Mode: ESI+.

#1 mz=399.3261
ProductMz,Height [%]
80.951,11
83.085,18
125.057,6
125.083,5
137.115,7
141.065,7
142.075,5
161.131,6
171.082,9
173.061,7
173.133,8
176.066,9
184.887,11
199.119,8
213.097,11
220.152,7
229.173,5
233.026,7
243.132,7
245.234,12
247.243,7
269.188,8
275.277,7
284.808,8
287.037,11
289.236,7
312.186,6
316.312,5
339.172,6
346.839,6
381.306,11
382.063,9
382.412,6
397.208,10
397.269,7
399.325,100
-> Best ion formula, uncertain: C27H43O2+. A better scan would help confirm this. RT 8.3 min.

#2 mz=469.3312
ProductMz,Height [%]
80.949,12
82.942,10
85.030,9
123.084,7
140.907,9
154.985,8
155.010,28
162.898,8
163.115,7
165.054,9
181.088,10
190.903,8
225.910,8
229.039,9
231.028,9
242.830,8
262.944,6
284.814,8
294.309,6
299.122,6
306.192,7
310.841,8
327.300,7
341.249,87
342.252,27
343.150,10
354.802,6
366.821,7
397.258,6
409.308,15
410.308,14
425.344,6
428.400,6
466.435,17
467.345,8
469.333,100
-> Neutral losses: C2H4O2 to 409.308. Small ions: 85.030 C4H5O2+. RT 8.2 min.

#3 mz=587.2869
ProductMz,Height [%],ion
128.038,7,
140.071,8,C7H10NO2+
154.927,8,
162.130,9,C11H16N+
239.157,8,C16H19N2+
246.129,10,C18H16N+
255.116,12,
261.145,7,C11H21N2O5+
273.160,9,
283.148,11,
289.152,8,C11H21N4O5+
299.141,98,C17H19N2O3+
300.146,16,
303.048,7,
320.175,7,
333.189,11,C23H25O2+
337.006,8,
343.166,48,
344.169,8,
346.193,25,C22H24N3O+
347.188,7,
349.229,9,C23H29N2O+
350.090,8,
392.165,8,
392.198,12,
395.020,8,
406.428,8,
464.217,36,C26H30N3O5+
465.225,34,
466.231,12,C26H32N3O5+
471.177,10,
485.754,8,
523.072,7,
532.256,7,
585.317,8,
587.286,100,C33H39N4O6+ (precursor)
-> Best ion formula, uncertain: C33H39N4O6+. A better scan would help confirm this. Estimated probability 0.75. RT 4.6 min.

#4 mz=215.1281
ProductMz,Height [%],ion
82.065,4,
95.086,5,C7H11+
105.032,4,
105.055,100,C4H9O3+
106.062,4,
123.065,8,C4H11O4+ (C7H8 lost)
123.084,4,
149.940,5,
150.074,5,
151.939,4,
154.988,3,
161.083,3,
170.986,5,
172.957,7,
179.100,4,
182.107,4,
192.966,3,
193.085,3,
202.127,8,
215.127,8,C11H19O4+ (precursor)
-> Best ion formula, uncertain: C11H19O4+. This spectrum alone may not be enough to confirm it. Estimated probability 0.57. RT 4.5 min.

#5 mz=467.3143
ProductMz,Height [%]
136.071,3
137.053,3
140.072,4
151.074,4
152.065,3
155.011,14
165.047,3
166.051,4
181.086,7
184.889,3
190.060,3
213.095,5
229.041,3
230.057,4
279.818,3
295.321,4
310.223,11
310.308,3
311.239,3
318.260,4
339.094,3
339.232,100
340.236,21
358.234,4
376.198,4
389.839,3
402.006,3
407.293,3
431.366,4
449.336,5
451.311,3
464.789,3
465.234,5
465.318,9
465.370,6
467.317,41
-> Tentative formulas, best first: C25H43N2O6+ (score 0.09, explains 71%). RT 7.8 min.

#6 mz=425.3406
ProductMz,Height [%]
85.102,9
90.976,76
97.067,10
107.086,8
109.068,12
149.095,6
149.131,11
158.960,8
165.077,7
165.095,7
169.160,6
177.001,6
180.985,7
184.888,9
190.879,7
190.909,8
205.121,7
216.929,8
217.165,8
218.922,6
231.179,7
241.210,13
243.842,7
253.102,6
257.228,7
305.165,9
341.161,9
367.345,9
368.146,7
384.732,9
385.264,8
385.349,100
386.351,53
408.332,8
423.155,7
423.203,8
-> Small ions: 97.067 C6H9O+, 85.102 C6H13+. RT 9.3 min.

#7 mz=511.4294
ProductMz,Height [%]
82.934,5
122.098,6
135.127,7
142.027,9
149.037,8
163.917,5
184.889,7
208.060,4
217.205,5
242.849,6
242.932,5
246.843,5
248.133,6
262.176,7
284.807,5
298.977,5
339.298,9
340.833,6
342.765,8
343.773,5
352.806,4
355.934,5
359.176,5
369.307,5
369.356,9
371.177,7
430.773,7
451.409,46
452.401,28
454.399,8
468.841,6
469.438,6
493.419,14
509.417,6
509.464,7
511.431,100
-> Neutral losses: H2O to 493.419, C2H4O2 to 451.409. Small ions: 122.098 C8H12N+. Tentative formulas, best first: C33H55N2O2+ (score 0.47, explains 57%). RT 8.6 min.

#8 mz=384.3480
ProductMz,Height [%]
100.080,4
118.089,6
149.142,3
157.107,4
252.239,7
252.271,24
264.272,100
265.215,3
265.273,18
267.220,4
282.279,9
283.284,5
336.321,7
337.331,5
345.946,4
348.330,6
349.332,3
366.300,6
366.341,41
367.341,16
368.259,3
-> Tentative formulas, best first: C23H46NO3+ (score 0.73, explains 49%). If right, neutral C23H45NO3, [M+H]+. Assuming C23H46NO3+: assigned ions: 366.341 C23H44NO2+, 348.330 C23H42NO+, 282.279 C18H36NO+, 264.272 C18H34N+, 252.271 C17H34N+, 118.089 C5H12NO2+. RT 7.0 min.

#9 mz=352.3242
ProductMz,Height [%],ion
82.065,11,C5H8N+
85.101,8,C6H13+
88.073,9,
90.084,7,
109.102,16,C8H13+
115.085,8,
151.062,8,
151.150,6,C11H19+
162.006,10,
163.153,8,
184.066,9,
189.172,6,
209.195,11,
223.052,7,
227.121,7,
230.143,8,
252.269,19,C17H34N+
257.255,8,
262.884,7,
263.233,6,
264.209,8,
264.231,13,C17H30NO+ (C5H12O lost)
264.272,100,C18H34N+ (C4H8O2 lost)
265.280,39,
282.280,14,C18H36NO+ (C4H6O lost)
293.171,6,
309.096,10,
322.268,7,
323.277,6,
326.243,8,
329.695,9,
333.299,21,
334.190,12,
334.316,9,C22H40NO+ (H2O lost)
336.326,23,
352.321,50,C22H42NO2+ (precursor)
-> Probably Cer 22:1;O2, C22H43NO3, as [M+H-H2O]+. Estimated probability 0.82. RT 6.7 min.

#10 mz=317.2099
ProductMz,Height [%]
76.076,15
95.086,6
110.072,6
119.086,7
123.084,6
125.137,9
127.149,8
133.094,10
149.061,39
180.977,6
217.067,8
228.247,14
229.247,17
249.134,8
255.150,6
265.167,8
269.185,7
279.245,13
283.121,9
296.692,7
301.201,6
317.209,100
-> Small ions: 127.149 C9H19+, 76.076 C3H10NO+. RT 6.8 min.

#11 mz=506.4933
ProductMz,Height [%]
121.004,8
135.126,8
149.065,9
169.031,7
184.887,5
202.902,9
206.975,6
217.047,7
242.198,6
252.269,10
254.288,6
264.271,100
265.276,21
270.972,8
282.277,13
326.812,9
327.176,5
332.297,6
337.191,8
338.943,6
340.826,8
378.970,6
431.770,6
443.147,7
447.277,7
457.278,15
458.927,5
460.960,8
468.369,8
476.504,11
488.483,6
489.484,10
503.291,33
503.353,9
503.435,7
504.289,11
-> Best ion formula, uncertain: C33H64NO2+. RT 9.4 min.

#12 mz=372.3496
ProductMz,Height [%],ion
83.077,4,
85.067,5,C5H9O+
88.074,12,
109.109,4,
112.076,4,C6H10NO+
123.113,4,
124.123,4,
137.134,5,C10H17+
143.084,6,
180.999,4,
183.053,4,
192.186,7,
254.284,11,C17H36N+
263.985,4,
266.284,17,C18H36N+
267.287,4,
284.298,33,C18H38NO+ (C4H8O2 lost)
285.308,6,
294.239,4,
295.102,4,
302.264,5,
313.239,4,
317.206,6,
325.320,5,
326.185,6,
332.198,6,
341.218,6,
352.408,5,
353.340,5,
354.258,4,
354.295,6,
354.338,100,C22H44NO2+ (H2O lost)
355.344,30,
370.206,5,
370.319,4,
372.349,44,C22H46NO3+ (precursor)
-> Probably Cer 22:0;O2, C22H45NO3, as [M+H]+. Estimated probability 0.74. RT 6.9 min.

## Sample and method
Organism: Homo sapiens
Acquired on: impact
Run details: method: C18 reverse phase, ESI positive, Maxis Impact HD; time: day 18; material: feces; clinical group: healthy; extract: ethanol-water (9:1)
Dataset: Malawi Legume Study
Accession: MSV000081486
